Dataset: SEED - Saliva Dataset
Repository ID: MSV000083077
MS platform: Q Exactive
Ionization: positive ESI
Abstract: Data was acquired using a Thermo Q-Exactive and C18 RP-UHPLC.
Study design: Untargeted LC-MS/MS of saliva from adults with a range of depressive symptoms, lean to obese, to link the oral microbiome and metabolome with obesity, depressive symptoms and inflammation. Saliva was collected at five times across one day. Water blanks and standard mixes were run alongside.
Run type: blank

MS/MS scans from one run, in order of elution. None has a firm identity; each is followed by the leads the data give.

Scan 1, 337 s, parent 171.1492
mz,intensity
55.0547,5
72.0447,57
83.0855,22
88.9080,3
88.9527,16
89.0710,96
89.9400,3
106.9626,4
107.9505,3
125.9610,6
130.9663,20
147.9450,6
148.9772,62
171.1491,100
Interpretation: Tentatively 3-Cyclohexyl-1,1-dimethylurea, CN(C)C(=O)NC1CCCCC1 or a related isomer (C9H18N2O, [M+H]+). Confidence 0.56.
Assigned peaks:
  55.0547: C4H7+ loss of C5H12N2O
  72.0447: C3H6NO+ loss of C6H13N
  83.0855: C6H11+ loss of C3H8N2O
  89.0710: C3H9N2O+ loss of C6H10
  171.1491: precursor
Candidates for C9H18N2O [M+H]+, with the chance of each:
  3-Cyclohexyl-1,1-dimethylurea, CN(C)C(=O)NC1CCCCC1: 0.24
  something else: 0.76

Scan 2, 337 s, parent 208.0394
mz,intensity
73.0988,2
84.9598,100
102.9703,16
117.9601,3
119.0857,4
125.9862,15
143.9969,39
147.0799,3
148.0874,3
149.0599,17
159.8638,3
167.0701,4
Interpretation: Likely inorganic or metal-containing ion. Confidence 0.80.

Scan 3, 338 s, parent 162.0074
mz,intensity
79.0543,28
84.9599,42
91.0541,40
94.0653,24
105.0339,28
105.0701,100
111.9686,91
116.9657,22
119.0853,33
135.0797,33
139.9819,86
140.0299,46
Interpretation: Likely inorganic or metal-containing ion. This scan alone may not settle the call. Confidence 0.78.
